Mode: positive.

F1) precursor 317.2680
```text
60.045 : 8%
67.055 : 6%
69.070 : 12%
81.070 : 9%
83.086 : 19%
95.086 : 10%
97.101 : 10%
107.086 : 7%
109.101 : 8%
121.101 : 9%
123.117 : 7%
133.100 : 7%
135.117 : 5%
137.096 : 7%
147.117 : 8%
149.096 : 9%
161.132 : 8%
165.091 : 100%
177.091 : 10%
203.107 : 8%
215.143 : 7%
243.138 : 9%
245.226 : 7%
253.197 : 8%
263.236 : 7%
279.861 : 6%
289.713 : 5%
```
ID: Ion formula probably C18H37O4+. Elutes at 327 s.

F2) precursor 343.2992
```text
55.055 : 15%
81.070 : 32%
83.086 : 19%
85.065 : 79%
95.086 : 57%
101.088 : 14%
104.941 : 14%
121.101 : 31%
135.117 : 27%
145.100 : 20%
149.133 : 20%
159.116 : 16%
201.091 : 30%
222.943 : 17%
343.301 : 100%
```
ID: Ion formula probably C24H39O+. Confidence 0.65. Elutes at 336 s.
Peaks: 343.301: C24H39O+ precursor; 159.116: C12H15+ (loss of C12H24O); 149.133: C11H17+ (loss of C13H22O); 135.117: C10H15+; 121.101: C9H13+; 95.086: C7H11+; 85.065: C5H9O+; 83.086: C6H11+; 81.070: C6H9+; 55.055: C4H7+
Structure candidates, most likely first: C=CC12CCC3C(CCC4(C)C(C(C)=O)CCC34)C1CCCC(C)C2 as [M+H]+ 0.08; CC(=O)C1CCC2C3CCC4CC5(CCC4(C)C3CCC12C)CC5C as [M+H]+ 0.06; CC(CCCO)C1CCC2C3CC=C4CC(O)CCC4(C)C3CCC12C as [M+H-H2O]+ 0.05; not listed 0.81

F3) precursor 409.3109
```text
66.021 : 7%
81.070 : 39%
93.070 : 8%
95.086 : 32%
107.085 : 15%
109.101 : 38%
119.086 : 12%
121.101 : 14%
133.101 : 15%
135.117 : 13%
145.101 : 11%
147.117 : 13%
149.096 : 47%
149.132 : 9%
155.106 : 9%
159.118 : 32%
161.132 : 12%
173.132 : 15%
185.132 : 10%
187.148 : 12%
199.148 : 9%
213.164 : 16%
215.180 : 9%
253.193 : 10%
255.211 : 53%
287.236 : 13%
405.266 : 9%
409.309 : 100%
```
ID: Ion formula probably C28H41O2+. Another ion of the same compound would help confirm this. Confidence 0.76. Elutes at 356 s.
Peaks: 409.309: C28H41O2+ precursor; 287.236: C20H31O+ (loss of C8H10O); 255.211: C19H27+ (loss of C9H14O2); 215.180: C16H23+ (loss of C12H18O2); 213.164: C16H21+ (loss of C12H20O2); 199.148: C15H19+; 187.148: C14H19+; 185.132: C14H17+; 173.132: C13H17+; 161.132: C12H17+; 159.118: C12H15+; 149.132: C11H17+; 149.096: C10H13O+; 147.117: C11H15+; 145.101: C11H13+; 135.117: C10H15+; 133.101: C10H13+; 121.101: C9H13+; 119.086: C9H11+; 109.101: C8H13+; 107.085: C8H11+; 95.086: C7H11+; 93.070: C7H9+; 81.070: C6H9+

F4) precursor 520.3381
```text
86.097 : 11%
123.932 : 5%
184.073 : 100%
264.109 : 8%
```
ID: Probably LPC 18:2, C26H50NO7P, as [M+H]+. Confidence 0.81. Elutes at 356 s.
Peaks: 184.073: C5H15NO4P+; 86.097: C5H12N+

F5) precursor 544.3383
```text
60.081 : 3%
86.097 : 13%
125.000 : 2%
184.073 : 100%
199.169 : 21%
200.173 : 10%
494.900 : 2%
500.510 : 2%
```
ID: A weak lead: LPC 20:4, C28H50NO7P, [M+H]+. Confidence 0.51. Elutes at 357 s.
Peaks: 199.169: C12H23O2+; 184.073: C5H15NO4P+; 86.097: C5H12N+

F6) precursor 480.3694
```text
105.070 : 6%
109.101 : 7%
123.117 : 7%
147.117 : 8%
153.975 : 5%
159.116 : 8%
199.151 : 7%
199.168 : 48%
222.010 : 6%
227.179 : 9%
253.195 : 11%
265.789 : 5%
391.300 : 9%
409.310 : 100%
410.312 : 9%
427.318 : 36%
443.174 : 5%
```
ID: Likely formula C28H46O5 ([M+NH4]+, ion C28H50NO5+). Confidence 0.89. Elutes at 359 s.
Peaks: 409.310: C28H41O2+ (loss of H9NO3); 391.300: C28H39O+ (loss of H11NO4); 253.195: C19H25+; 227.179: C17H23+; 199.168: C12H23O2+; 159.116: C12H15+; 147.117: C11H15+; 123.117: C9H15+; 109.101: C8H13+; 105.070: C8H9+
Structure candidates for C28H46O5 [M+NH4]+, most likely first: CC(C=CC(C)C1CCC2C3C(O)CC4CC(O)CCC4(C)C3CC(O)C12C)C(C)C(=O)O 0.30; CC(C)C(C=CC(C)C1CCC2C3C(O)CC4CC(O)CCC4(C)C3CC(O)C12C)C(=O)O 0.11; Methyl-3,7,12-trihydroxycholest-24-ene-26-oate, COC(=O)C(C)=CCCC(C)C1CCC2C3C(O)CC4CC(O)CCC4(C)C3CC(O)C12C 0.10; CC(=CCCC(C)C1CCC2C3C(O)CC4CC(O)CC(C)C4(C)C3CC(O)C12C)C(=O)O 0.07; not listed 0.42

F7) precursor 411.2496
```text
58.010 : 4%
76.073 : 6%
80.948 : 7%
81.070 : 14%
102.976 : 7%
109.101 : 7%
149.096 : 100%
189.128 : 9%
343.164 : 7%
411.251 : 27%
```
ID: Ion formula probably C24H36NaO4+. Another ion of the same compound would help confirm this. Confidence 0.84. Elutes at 416 s.
Peaks: 411.251: C24H36NaO4+ precursor; 189.128: C13H17O+; 149.096: C10H13O+; 109.101: C8H13+; 81.070: C6H9+

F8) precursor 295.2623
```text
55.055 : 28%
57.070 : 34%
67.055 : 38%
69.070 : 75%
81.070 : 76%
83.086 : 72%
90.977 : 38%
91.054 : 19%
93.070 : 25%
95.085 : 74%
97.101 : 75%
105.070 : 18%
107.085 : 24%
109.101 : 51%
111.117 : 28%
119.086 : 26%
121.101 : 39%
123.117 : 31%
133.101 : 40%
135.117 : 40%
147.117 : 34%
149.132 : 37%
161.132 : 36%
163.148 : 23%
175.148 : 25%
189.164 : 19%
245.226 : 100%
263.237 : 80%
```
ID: A weak lead: FA 18:1;O methyl ester, C19H36O3, [M+H-H2O]+. Confidence 0.66. Elutes at 450 s.
Peaks: 263.237: C18H31O+ (loss of CH4O); 245.226: C18H29+ (loss of CH6O2); 163.148: C12H19+ (loss of C7H16O2); 161.132: C12H17+ (loss of C7H18O2); 149.132: C11H17+ (loss of C8H18O2); 147.117: C11H15+ (loss of C8H20O2); 135.117: C10H15+ (loss of C9H20O2); 133.101: C10H13+ (loss of C9H22O2); 123.117: C9H15+ (loss of C10H20O2); 121.101: C9H13+ (loss of C10H22O2); 119.086: C9H11+ (loss of C10H24O2); 111.117: C8H15+ (loss of C11H20O2); 109.101: C8H13+ (loss of C11H22O2); 107.085: C8H11+ (loss of C11H24O2); 105.070: C8H9+ (loss of C11H26O2); 97.101: C7H13+ (loss of C12H22O2); 95.085: C7H11+; 93.070: C7H9+; 91.054: C7H7+; 83.086: C6H11+; 81.070: C6H9+; 69.070: C5H9+; 67.055: C5H7+; 57.070: C4H9+; 55.055: C4H7+

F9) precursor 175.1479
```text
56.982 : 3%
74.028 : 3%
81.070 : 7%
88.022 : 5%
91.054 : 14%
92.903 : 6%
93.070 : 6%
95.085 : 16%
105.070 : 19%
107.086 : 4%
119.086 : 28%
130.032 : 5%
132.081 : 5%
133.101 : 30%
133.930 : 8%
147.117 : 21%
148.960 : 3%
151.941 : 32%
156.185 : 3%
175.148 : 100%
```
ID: The ion is C13H19+. Confidence 1.00. Elutes at 451 s.
Peaks: 175.148: C13H19+ precursor; 147.117: C11H15+ (loss of C2H4); 133.101: C10H13+ (loss of C3H6); 119.086: C9H11+ (loss of C4H8); 107.086: C8H11+ (loss of C5H8); 105.070: C8H9+ (loss of C5H10); 95.085: C7H11+ (loss of C6H8); 93.070: C7H9+ (loss of C6H10); 91.054: C7H7+ (loss of C6H12); 81.070: C6H9+ (loss of C7H10)

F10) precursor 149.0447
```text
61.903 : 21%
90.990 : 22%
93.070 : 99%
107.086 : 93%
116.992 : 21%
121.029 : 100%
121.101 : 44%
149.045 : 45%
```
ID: No confident match or formula. Elutes at 454 s.

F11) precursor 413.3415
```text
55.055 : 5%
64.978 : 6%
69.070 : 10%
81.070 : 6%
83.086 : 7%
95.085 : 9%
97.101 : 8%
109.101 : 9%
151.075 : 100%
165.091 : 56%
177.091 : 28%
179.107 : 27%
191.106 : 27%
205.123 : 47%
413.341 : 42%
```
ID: [M+H]+ of C28H44O2; a weak lead is CC(C)=CCCC(C)CCCC(C)=CCCC1(C)CCc2cc(O)c(C)c(C)c2O1 or something close to it. Confidence 0.52. Elutes at 464 s.
Peaks: 413.341: C28H45O2+ precursor; 205.123: C13H17O2+; 191.106: C12H15O2+; 179.107: C11H15O2+; 177.091: C11H13O2+; 165.091: C10H13O2+; 151.075: C9H11O2+; 109.101: C8H13+; 97.101: C7H13+; 95.085: C7H11+; 83.086: C6H11+; 81.070: C6H9+; 69.070: C5H9+; 55.055: C4H7+
Structure candidates for C28H44O2 [M+H]+, most likely first: CC(C)=CCCC(C)CCCC(C)=CCCC1(C)CCc2cc(O)c(C)c(C)c2O1 0.20; CC(=CCCC1(C)CCc2c(C)c(O)cc(C)c2O1)CCC=C(C)CCCC(C)C 0.20; C=CC(C(C)CCC=C(C)CCCC(C)C)C1(C)CCc2c(C)c(O)cc(C)c2O1 0.03; not listed 0.57

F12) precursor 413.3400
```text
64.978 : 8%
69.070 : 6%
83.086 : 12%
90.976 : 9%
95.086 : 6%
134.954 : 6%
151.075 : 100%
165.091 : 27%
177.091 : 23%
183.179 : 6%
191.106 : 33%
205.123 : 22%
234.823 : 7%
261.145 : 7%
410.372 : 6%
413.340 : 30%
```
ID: Ion formula probably C28H45O2+. A better scan would help confirm this. Confidence 0.84. Elutes at 509 s.
Peaks: 413.340: C28H45O2+ precursor; 205.123: C13H17O2+; 191.106: C12H15O2+; 177.091: C11H13O2+; 165.091: C10H13O2+; 151.075: C9H11O2+; 95.086: C7H11+; 83.086: C6H11+; 69.070: C5H9+

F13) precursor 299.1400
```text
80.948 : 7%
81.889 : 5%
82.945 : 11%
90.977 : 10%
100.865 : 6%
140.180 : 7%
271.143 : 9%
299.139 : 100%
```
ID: Ion formula probably C17H19N2O3+. A better scan would help confirm this. Elutes at 530 s.

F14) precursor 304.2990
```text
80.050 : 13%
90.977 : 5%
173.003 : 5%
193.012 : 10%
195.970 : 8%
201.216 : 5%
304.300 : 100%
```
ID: The ion is C21H38N+. Elutes at 612 s.

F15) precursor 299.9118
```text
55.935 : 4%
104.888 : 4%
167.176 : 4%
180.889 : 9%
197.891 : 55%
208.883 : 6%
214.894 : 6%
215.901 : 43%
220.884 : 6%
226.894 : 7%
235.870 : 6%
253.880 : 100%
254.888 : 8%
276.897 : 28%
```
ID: Likely inorganic or metal-containing ion. Confidence 0.80. Elutes at 746 s.

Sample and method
Sample origin: Rattus norvegicus
Mass spectrometer: Q Exactive
Preparation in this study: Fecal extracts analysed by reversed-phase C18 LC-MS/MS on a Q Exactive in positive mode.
Treatment: control diet
Setting: normal light-dark cycle
Material: feces
Title: ONR Primary - Rat - fecal
MassIVE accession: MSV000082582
